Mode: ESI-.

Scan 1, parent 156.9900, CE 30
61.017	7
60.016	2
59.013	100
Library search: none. No formula scored well. Mass differences fit H3PO4 to 59.013. The spectrum may be mixed. RT 16.0 min.

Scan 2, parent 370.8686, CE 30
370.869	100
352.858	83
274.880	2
Likely inorganic or metal-containing ion. This scan alone may not settle the call. Confidence 0.78. RT 16.0 min.

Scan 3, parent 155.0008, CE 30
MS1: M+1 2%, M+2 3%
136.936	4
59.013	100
Tentative composition C3H7O5S-. Another ion of the same compound would help confirm this. Confidence 0.53. RT 16.0 min.
Peak formulas, by exact mass: 59.013 C2H3O2- (loss of CH4O3S)

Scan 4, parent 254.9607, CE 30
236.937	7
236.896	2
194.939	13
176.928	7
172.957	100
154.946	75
Likely inorganic or metal-containing ion. Confidence 0.80. The spectrum may be mixed. RT 16.1 min.

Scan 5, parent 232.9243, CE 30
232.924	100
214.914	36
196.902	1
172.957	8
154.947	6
Likely inorganic or metal-containing ion. Confidence 0.80. RT 16.1 min.

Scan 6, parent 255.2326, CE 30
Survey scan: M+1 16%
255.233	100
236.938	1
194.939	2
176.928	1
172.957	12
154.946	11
Tentative composition C16H31O2-. RT 16.0 min.

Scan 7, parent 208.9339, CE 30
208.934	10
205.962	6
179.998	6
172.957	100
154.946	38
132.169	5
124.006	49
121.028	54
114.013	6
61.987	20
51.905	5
Likely metal adduct ion. Confidence 0.69. RT 16.0 min.

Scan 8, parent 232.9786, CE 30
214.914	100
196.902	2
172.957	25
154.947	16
Likely inorganic or metal-containing ion. Confidence 0.80. The spectrum may be mixed. RT 16.0 min.

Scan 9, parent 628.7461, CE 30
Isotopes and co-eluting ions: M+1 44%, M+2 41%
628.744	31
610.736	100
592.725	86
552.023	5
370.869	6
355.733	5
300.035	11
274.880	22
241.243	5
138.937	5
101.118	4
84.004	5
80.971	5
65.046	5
Likely inorganic or metal-containing ion. Confidence 0.80. RT 16.0 min.

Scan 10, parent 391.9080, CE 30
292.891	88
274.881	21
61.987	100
Likely inorganic or metal-containing ion. Confidence 0.80. RT 16.0 min.

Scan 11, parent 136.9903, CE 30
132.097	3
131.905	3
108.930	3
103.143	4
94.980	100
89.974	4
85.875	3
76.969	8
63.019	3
Tentative composition C3H5O4S-. This scan alone may not settle the call. Confidence 0.66. RT 16.0 min.
Peak formulas, by exact mass: 76.969 CHO2S- (loss of C2H4O2) | 94.980 CH3O3S- (loss of C2H2O)

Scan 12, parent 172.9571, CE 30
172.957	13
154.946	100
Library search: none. Formula candidates: C5H2ClN2OS-, score 0.22. Mass differences fit H2O to 154.946. RT 16.0 min.

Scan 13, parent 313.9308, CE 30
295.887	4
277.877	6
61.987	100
Likely inorganic or metal-containing ion. Confidence 0.80. RT 16.0 min.

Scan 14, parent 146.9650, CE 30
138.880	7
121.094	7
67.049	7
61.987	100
Likely inorganic or metal-containing ion. Confidence 0.65. RT 16.0 min.

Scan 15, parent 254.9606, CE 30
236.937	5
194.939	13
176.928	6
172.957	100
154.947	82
Likely inorganic or metal-containing ion. Confidence 0.80. The spectrum may be mixed. RT 16.0 min.

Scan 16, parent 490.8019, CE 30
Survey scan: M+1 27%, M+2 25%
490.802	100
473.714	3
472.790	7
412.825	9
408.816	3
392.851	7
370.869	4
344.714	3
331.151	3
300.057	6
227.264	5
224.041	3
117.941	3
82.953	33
Likely inorganic or metal-containing ion. Confidence 0.80. RT 16.0 min.

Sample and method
Source: Mus musculus
Mass spectrometer: Thermo Q Exactive HF-X Orbitrap
Study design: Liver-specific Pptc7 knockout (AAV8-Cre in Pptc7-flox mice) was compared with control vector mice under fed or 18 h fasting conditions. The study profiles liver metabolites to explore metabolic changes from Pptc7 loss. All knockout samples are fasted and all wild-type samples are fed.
Preparation in this study: Liver cryo-homogenized, 30 mg extracted with acetonitrile/methanol/water (4/4/2), dried; HILIC (ZIC-HILIC) LC-MS on Q Exactive HF-X, positive and negative modes.
Run details: extract: acetonitrile/methanol/water 4/4/2; material: Liver; method: HILIC negative mode; genotype: wild type; treatment: fed (control)
Dataset: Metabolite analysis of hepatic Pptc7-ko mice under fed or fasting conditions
